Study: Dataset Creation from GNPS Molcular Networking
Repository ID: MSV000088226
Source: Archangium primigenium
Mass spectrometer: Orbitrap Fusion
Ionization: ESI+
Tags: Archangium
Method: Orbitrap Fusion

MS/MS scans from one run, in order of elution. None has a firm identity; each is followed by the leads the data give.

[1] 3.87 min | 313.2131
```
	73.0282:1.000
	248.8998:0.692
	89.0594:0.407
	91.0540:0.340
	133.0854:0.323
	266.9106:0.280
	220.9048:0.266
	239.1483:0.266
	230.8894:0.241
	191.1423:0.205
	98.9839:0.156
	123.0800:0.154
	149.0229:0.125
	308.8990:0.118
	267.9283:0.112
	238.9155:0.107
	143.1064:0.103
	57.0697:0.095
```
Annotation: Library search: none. No formula scored well. Fragments with one fitting formula: 143.1064 C8H15O2+, 133.0854 C6H13O3+, 123.0800 C8H11O+, 91.0540 C7H7+, 89.0594 C4H9O2+, 73.0282 C3H5O2+, 57.0697 C4H9+.

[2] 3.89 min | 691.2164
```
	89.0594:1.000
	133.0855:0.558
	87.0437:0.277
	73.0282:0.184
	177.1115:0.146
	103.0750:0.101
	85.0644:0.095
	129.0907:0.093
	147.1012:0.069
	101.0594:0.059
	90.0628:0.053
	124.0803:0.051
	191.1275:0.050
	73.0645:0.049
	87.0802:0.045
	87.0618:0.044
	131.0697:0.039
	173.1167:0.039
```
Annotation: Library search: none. No formula scored well. Fragments with one fitting formula: 147.1012 C7H15O3+, 133.0855 C6H13O3+, 129.0907 C7H13O2+, 103.0750 C5H11O2+, 101.0594 C5H9O2+, 89.0594 C4H9O2+, 87.0437 C4H7O2+, 85.0644 C5H9O+, 73.0282 C3H5O2+.

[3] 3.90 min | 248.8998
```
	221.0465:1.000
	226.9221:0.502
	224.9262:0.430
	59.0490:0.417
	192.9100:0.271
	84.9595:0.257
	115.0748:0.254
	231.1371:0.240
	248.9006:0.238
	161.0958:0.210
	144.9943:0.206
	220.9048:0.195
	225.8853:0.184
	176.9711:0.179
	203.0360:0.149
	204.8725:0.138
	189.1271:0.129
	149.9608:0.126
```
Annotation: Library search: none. No formula scored well. Losses from the precursor: CO to 220.9048.

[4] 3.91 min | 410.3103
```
	74.0962:1.000
	171.1375:0.621 <C10H19O2+>
	89.0594:0.497 <C4H9O2+>
	101.0593:0.468 <C5H9O2+>
	133.0854:0.328 <C6H13O3+>
	87.0439:0.271 <C4H7O2+>
	59.0490:0.261 <C3H7O+>
	115.0749:0.235 <C6H11O2+>
	195.1223:0.202 <C8H19O5+>
	71.0853:0.140 <C5H11+>
	311.8172:0.120
	57.0697:0.120 <C4H9+>
	364.3133:0.109
	90.0627:0.107
	383.8004:0.098
	196.1253:0.097
	293.8047:0.096
	85.1010:0.095 <C6H13+>
```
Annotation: Tentative composition C20H44NO7+.

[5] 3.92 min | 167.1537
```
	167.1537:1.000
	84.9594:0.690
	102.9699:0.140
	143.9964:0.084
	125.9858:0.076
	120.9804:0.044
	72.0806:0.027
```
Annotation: The ion is C10H19N2+. A better scan would help confirm this.

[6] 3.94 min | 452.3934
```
	74.0962:1.000
	89.0594:0.357
	133.0856:0.203
	239.1483:0.165 <C10H23O6+>
	75.0996:0.121
	57.0697:0.111 <C4H9+>
	71.0853:0.099 <C5H11+>
	72.0805:0.093
	177.1125:0.091
	56.0493:0.088
	87.0440:0.087 <C4H7O2+>
	59.0489:0.068 <C3H7O+>
	59.0602:0.066
	85.1010:0.066 <C6H13+>
	89.1071:0.062
	433.3354:0.061
	70.0649:0.057
	58.0649:0.056
```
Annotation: Tentative composition C24H54NO6+. The call may need more than this one scan.

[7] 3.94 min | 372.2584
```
	74.0962:1.000 <C4H12N+>
	133.0854:0.617 <C6H13O3+>
	89.0593:0.594 <C4H9O2+>
	99.0914:0.182
	327.1994:0.158 <C14H31O8+ (C2H7N lost)>
	129.0544:0.157 <C6H9O3+>
	58.0649:0.155 <C3H8N+>
	177.1118:0.144 <C8H17O4+>
	56.0493:0.142 <C3H6N+>
	109.0757:0.139
	71.0853:0.127 <C5H11+>
	70.0648:0.116 <C4H8N+>
	72.0806:0.110 <C4H10N+>
	147.0649:0.109 <C6H11O4+>
	97.0759:0.108
	125.0707:0.103
	83.0600:0.097
	138.1020:0.092
```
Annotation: Tentative composition C16H38NO8+. Another ion of the same compound would help confirm this.

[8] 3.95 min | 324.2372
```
	74.0962:1.000
	87.0438:0.272 <C4H7O2+>
	59.0490:0.172 <C3H7O+>
	73.0282:0.129 <C3H5O2+>
	115.0749:0.117 <C6H11O2+>
	58.0650:0.100
	101.0594:0.099 <C5H9O2+>
	56.0493:0.081
	97.0757:0.079
	88.0754:0.079
	99.0914:0.075
	298.1655:0.068
	86.0597:0.066
	83.0601:0.065
	72.0806:0.065
	99.0550:0.064
	89.0595:0.059 <C4H9O2+>
	113.0706:0.059
```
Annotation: The ion is C15H34NO6+. A better scan would help confirm this.

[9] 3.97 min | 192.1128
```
	192.1124:1.000 <C10H14N3O+ (precursor)>
	59.0490:0.288 <C3H7O+>
	165.1016:0.275 <C9H13N2O+ (HCN lost)>
	150.1022:0.256 <C8H12N3+ (C2H2O lost)>
	164.1177:0.237 <C9H14N3+ (CO lost)>
	109.0756:0.161 <C6H9N2+ (C4H5NO lost)>
	83.0601:0.152 <C4H7N2+>
	56.0493:0.134 <C3H6N+>
	136.0865:0.129 <C7H10N3+ (C3H4O lost)>
	44.0494:0.126 <C2H6N+>
	97.0756:0.123 <C5H9N2+ (C5H5NO lost)>
	151.0975:0.120
	166.0971:0.117 <C8H12N3O+ (C2H2 lost)>
	166.1333:0.109
	95.0600:0.109 <C5H7N2+ (C5H7NO lost)>
	123.0913:0.108 <C7H11N2+ (C3H3NO lost)>
	110.0709:0.102 <C5H8N3+ (C5H6O lost)>
	111.0912:0.101 <C6H11N2+ (C4H3NO lost)>
```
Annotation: Tentative composition C10H14N3O+. The call may need more than this one scan.

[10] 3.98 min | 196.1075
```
	196.1075:1.000 <C9H14N3O2+ (precursor)>
	154.0970:0.414 <C7H12N3O+ (C2H2O lost)>
	89.0594:0.382
	45.0334:0.346 <C2H5O+>
	56.0493:0.279 <C3H6N+>
	97.0757:0.250 <C5H9N2+ (C4H5NO2 lost)>
	58.0649:0.238 <C3H8N+>
	70.0649:0.229 <C4H8N+>
	153.1018:0.218 <C8H13N2O+ (HNCO lost)>
	169.0968:0.204 <C8H13N2O2+ (HCN lost)>
	168.1127:0.199 <C8H14N3O+ (CO lost)>
	169.1329:0.193
	72.0806:0.168 <C4H10N+>
	178.0968:0.165 <C9H12N3O+ (H2O lost)>
	111.0913:0.159 <C6H11N2+ (C3H3NO2 lost)>
	46.0650:0.158 <C2H8N+>
	83.0601:0.151 <C4H7N2+>
	137.1068:0.139 <C8H13N2+ (CHNO2 lost)>
```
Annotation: Tentative composition C9H14N3O2+.

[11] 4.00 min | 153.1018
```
	153.1018:1.000 <C8H13N2O+ (precursor)>
	72.0805:0.972 <C4H10N+ (C4H3NO lost)>
	128.1065:0.934
	127.0861:0.833 <C6H11N2O+ (C2H2 lost)>
	56.0493:0.680 <C3H6N+ (C5H7NO lost)>
	112.0865:0.647
	83.0601:0.547 <C4H7N2+ (C4H6O lost)>
	58.0649:0.504 <C3H8N+ (C5H5NO lost)>
	113.9632:0.502
	136.0864:0.502
	111.0912:0.479 <C6H11N2+ (C2H2O lost)>
	113.1068:0.447
	44.0493:0.402 <C2H6N+>
	97.0756:0.387 <C5H9N2+ (C3H4O lost)>
	113.0705:0.362 <C5H9N2O+ (C3H4 lost)>
	70.0649:0.317 <C4H8N+ (C4H5NO lost)>
	99.0549:0.273 <C4H7N2O+ (C4H6 lost)>
	109.0756:0.272 <C6H9N2+ (C2H4O lost)>
```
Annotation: Tentative composition C8H13N2O+.

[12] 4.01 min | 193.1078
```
	193.1078:1.000 <C9H13N4O+ (precursor)>
	59.0490:0.163 <C3H7O+>
	56.0493:0.138 <C3H6N+>
	166.0971:0.137 <C8H12N3O+ (HCN lost)>
	83.0601:0.120 <C4H7N2+>
	152.1179:0.120
	150.1022:0.119 <C8H12N3+ (HNCO lost)>
	166.1334:0.115
	97.0757:0.112 <C5H9N2+ (C4H4N2O lost)>
	58.0650:0.107 <C3H8N+>
	167.1175:0.106
	151.0976:0.104 <C7H11N4+ (C2H2O lost)>
	110.0710:0.101 <C5H8N3+ (C4H5NO lost)>
	111.0913:0.097 <C6H11N2+ (C3H2N2O lost)>
	95.0601:0.090 <C5H7N2+ (C4H6N2O lost)>
	109.0758:0.090 <C6H9N2+ (C3H4N2O lost)>
	124.0865:0.087 <C6H10N3+ (C3H3NO lost)>
	44.0494:0.083 <C2H6N+>
```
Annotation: Tentative composition C9H13N4O+. The call may need more than this one scan.

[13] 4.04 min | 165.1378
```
	138.1021:1.000
	124.0865:0.918
	56.0493:0.659 <C3H6N+>
	97.0756:0.529 <C5H9N2+ (C5H8 lost)>
	58.0649:0.509 <C3H8N+>
	111.0787:0.494
	139.0862:0.445
	139.1225:0.380 <C8H15N2+ (C2H2 lost)>
	83.0601:0.352 <C4H7N2+ (C6H10 lost)>
	111.0912:0.340 <C6H11N2+ (C4H6 lost)>
	85.0757:0.337 <C4H9N2+ (C6H8 lost)>
	44.0494:0.330 <C2H6N+>
	165.1377:0.328 <C10H17N2+ (precursor)>
	70.0649:0.314 <C4H8N+ (C6H9N lost)>
	112.0865:0.306
	109.0756:0.289 <C6H9N2+ (C4H8 lost)>
	148.0864:0.264
	123.0913:0.243 <C7H11N2+ (C3H6 lost)>
```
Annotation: Tentative composition C10H17N2+. The call may need more than this one scan.

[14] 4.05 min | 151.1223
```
	124.0865:1.000
	56.0493:0.793 <C3H6N+ (C6H9N lost)>
	125.1069:0.691 <C7H13N2+ (C2H2 lost)>
	111.0913:0.617 <C6H11N2+ (C3H4 lost)>
	97.0756:0.593 <C5H9N2+ (C4H6 lost)>
	151.1225:0.576 <C9H15N2+ (precursor)>
	44.0493:0.563 <C2H6N+>
	110.0709:0.562
	83.0601:0.518 <C4H7N2+ (C5H8 lost)>
	71.0601:0.498 <C3H7N2+ (C6H8 lost)>
	95.0600:0.358 <C5H7N2+ (C4H8 lost)>
	136.0865:0.349
	109.0757:0.332 <C6H9N2+ (C3H6 lost)>
	58.0649:0.310 <C3H8N+ (C6H7N lost)>
	70.0649:0.304 <C4H8N+ (C5H7N lost)>
	82.0648:0.288 <C5H8N+ (C4H7N lost)>
	45.0334:0.270
	112.0865:0.265
```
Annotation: Tentative composition C9H15N2+.

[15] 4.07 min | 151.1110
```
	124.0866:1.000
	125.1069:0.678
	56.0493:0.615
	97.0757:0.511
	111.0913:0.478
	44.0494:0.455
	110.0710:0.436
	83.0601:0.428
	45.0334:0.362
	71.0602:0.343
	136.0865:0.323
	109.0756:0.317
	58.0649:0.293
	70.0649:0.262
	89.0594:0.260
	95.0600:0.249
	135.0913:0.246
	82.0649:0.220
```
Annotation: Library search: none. No formula scored well. Fragments with one fitting formula: 136.0865 C7H10N3+, 135.0913 C8H11N2+, 124.0866 C6H10N3+, 111.0913 C6H11N2+, 110.0710 C5H8N3+, 109.0756 C6H9N2+, 97.0757 C5H9N2+, 95.0600 C5H7N2+, 83.0601 C4H7N2+, 82.0649 C5H8N+, 45.0334 C2H5O+.

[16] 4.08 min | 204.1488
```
	204.1486:1.000 <C12H18N3+ (precursor)>
	178.1332:0.884 <C10H16N3+ (C2H2 lost)>
	177.1127:0.728
	124.0865:0.721 <C6H10N3+ (C6H8 lost)>
	163.0975:0.661
	136.0866:0.657 <C7H10N3+ (C5H8 lost)>
	56.0493:0.648 <C3H6N+>
	97.0757:0.562 <C5H9N2+>
	162.1022:0.509 <C9H12N3+ (C3H6 lost)>
	87.0437:0.504
	150.1024:0.460 <C8H12N3+ (C4H6 lost)>
	95.0601:0.428 <C5H7N2+>
	178.0971:0.419
	83.0601:0.408 <C4H7N2+>
	109.0756:0.378 <C6H9N2+ (C6H9N lost)>
	164.1179:0.373 <C9H14N3+ (C3H4 lost)>
	122.0709:0.371 <C6H8N3+ (C6H10 lost)>
	110.0708:0.354 <C5H8N3+ (C7H10 lost)>
```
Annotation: Tentative composition C12H18N3+.

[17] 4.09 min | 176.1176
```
	176.1177:1.000 <C10H14N3+ (precursor)>
	150.1022:0.683 <C8H12N3+ (C2H2 lost)>
	136.0865:0.405 <C7H10N3+ (C3H4 lost)>
	59.0490:0.239
	97.0757:0.228 <C5H9N2+ (C5H5N lost)>
	122.0709:0.219 <C6H8N3+ (C4H6 lost)>
	109.0756:0.210 <C6H9N2+ (C4H5N lost)>
	95.0600:0.176 <C5H7N2+ (C5H7N lost)>
	56.0493:0.175 <C3H6N+>
	83.0601:0.174 <C4H7N2+ (C6H7N lost)>
	160.0865:0.168 <C9H10N3+ (CH4 lost)>
	130.0859:0.159
	149.0229:0.153
	149.0820:0.149
	137.0946:0.140 <C7H11N3+•>
	123.0787:0.132 <C6H9N3+•>
	110.0708:0.123 <C5H8N3+ (C5H6 lost)>
	116.0702:0.117
```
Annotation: Ion C10H14N3+, likely [M+H]+ of C10H13N3; structure open.

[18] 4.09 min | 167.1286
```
	167.1285:1.000 <C8H15N4+ (precursor)>
	84.9594:0.558
	56.0493:0.246 <C3H6N+>
	124.0865:0.209 <C6H10N3+ (C2H5N lost)>
	97.0756:0.194 <C5H9N2+ (C3H6N2 lost)>
	150.1021:0.183 <C8H12N3+ (NH3 lost)>
	112.0865:0.164 <C5H10N3+ (C3H5N lost)>
	44.0494:0.160 <C2H6N+>
	58.0650:0.159 <C3H8N+>
	138.1021:0.159 <C7H12N3+ (CH3N lost)>
	70.0649:0.152 <C4H8N+ (C4H7N3 lost)>
	126.1022:0.152 <C6H12N3+ (C2H3N lost)>
	85.0757:0.143 <C4H9N2+ (C4H6N2 lost)>
	109.0756:0.141 <C6H9N2+ (C2H6N2 lost)>
	139.1226:0.113
	111.0913:0.112 <C6H11N2+ (C2H4N2 lost)>
	83.0601:0.111 <C4H7N2+ (C4H8N2 lost)>
	71.0602:0.107 <C3H7N2+ (C5H8N2 lost)>
```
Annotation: Ion C8H15N4+, likely [M+H]+ of C8H14N4; structure open.

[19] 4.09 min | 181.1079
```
	181.1076:1.000 <C8H13N4O+ (precursor)>
	138.1022:0.314 <C7H12N3+ (HNCO lost)>
	56.0493:0.290 <C3H6N+>
	111.9679:0.272
	97.0757:0.249 <C5H9N2+ (C3H4N2O lost)>
	58.0650:0.198 <C3H8N+>
	111.0912:0.191 <C6H11N2+ (C2H2N2O lost)>
	44.0494:0.158 <C2H6N+>
	83.0601:0.150 <C4H7N2+ (C4H6N2O lost)>
	124.0865:0.145 <C6H10N3+ (C2H3NO lost)>
	153.1018:0.140
	164.1176:0.139
	126.1022:0.139 <C6H12N3+ (C2HNO lost)>
	136.0865:0.136 <C7H10N3+ (CH3NO lost)>
	140.0815:0.135 <C6H10N3O+ (C2H3N lost)>
	139.9628:0.135
	70.0649:0.129 <C4H8N+>
	85.0757:0.129 <C4H9N2+ (C4H4N2O lost)>
```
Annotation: Tentative composition C8H13N4O+.

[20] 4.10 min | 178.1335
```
	178.1334:1.000 <C10H16N3+ (precursor)>
	73.0282:0.953
	152.1178:0.749 <C8H14N3+ (C2H2 lost)>
	138.1022:0.673 <C7H12N3+ (C3H4 lost)>
	125.0945:0.356
	56.0493:0.323 <C3H6N+>
	45.0334:0.320
	97.0757:0.320 <C5H9N2+ (C5H7N lost)>
	162.1022:0.313 <C9H12N3+ (CH4 lost)>
	83.0601:0.270 <C4H7N2+ (C6H9N lost)>
	136.0865:0.267 <C7H10N3+ (C3H6 lost)>
	153.1018:0.263
	110.0709:0.251 <C5H8N3+ (C5H8 lost)>
	111.0912:0.244 <C6H11N2+ (C4H5N lost)>
	124.0866:0.239 <C6H10N3+ (C4H6 lost)>
	109.0757:0.229 <C6H9N2+ (C4H7N lost)>
	137.0821:0.226
	89.0594:0.226
```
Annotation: Tentative composition C10H16N3+. The call may need more than this one scan.

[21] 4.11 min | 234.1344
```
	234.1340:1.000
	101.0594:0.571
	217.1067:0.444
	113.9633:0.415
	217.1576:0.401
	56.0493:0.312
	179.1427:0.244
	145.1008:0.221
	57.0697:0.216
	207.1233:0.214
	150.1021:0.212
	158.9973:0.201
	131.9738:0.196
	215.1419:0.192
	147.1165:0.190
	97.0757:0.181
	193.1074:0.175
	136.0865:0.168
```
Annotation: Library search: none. No formula scored well. Losses from the precursor: HCN to 207.1233. Fragments with one fitting formula: 150.1021 C8H12N3+, 136.0865 C7H10N3+, 101.0594 C5H9O2+, 97.0757 C5H9N2+, 57.0697 C4H9+, 56.0493 C3H6N+.

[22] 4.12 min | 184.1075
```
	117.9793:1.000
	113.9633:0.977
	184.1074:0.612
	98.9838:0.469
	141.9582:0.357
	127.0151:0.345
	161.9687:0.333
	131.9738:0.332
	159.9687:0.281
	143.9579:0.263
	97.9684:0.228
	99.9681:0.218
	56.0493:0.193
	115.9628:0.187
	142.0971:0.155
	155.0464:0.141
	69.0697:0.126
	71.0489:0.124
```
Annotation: The ion is C8H14N3O2+. A better scan would help confirm this. Some main peaks are unassigned, so the spectrum may be mixed.

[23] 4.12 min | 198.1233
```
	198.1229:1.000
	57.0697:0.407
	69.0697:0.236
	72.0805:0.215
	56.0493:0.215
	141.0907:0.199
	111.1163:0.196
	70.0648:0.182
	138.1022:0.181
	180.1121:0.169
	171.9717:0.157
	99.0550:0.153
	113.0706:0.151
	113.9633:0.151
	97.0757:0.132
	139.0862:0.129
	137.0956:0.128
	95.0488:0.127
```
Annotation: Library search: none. Formula candidates: C9H16N3O2+ (score 0.76, explains 86%). If C9H16N3O2+: assigned ions: 180.1121 C9H14N3O+, 141.0907 C8H13O2+, 139.0862 C7H11N2O+, 138.1022 C7H12N3+, 113.0706 C5H9N2O+, 111.1163 C8H15+, 99.0550 C4H7N2O+, 97.0757 C5H9N2+, 95.0488 C6H7O+, 72.0805 C4H10N+, 70.0648 C4H8N+, 69.0697 C5H9+, 57.0697 C4H9+, 56.0493 C3H6N+. Losses from the precursor: H2O to 180.1121, C2H4O2 to 138.1022.

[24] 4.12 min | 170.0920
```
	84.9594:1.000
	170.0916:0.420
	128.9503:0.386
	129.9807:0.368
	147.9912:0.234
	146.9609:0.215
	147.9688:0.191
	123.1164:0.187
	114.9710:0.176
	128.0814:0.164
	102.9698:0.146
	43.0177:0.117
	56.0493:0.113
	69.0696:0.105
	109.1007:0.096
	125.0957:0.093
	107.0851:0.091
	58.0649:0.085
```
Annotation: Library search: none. No formula scored well. Losses from the precursor: C2H2O to 128.0814. Fragments with one fitting formula: 128.0814 C5H10N3O+, 125.0957 C8H13O+, 109.1007 C8H13+, 107.0851 C8H11+, 69.0696 C5H9+, 58.0649 C3H8N+, 56.0493 C3H6N+, 43.0177 C2H3O+.

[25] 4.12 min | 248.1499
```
	89.0594:1.000
	248.1499:0.857 <C12H18N5O+ (precursor)>
	221.0464:0.741
	57.0697:0.697 <C4H9+>
	85.1009:0.561 <C6H13+>
	71.0853:0.546 <C5H11+>
	107.0699:0.508
	59.0489:0.402 <C3H7O+>
	224.9269:0.330
	56.0493:0.257 <C3H6N+>
	161.0956:0.250
	115.0750:0.237
	124.0866:0.189 <C6H10N3+>
	83.0601:0.182 <C4H7N2+>
	144.9940:0.178
	189.1126:0.175 <C10H13N4+ (C2H5NO lost)>
	59.0602:0.174 <C2H7N2+>
	221.1390:0.163
```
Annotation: Tentative composition C12H18N5O+. Another ion of the same compound would help confirm this.
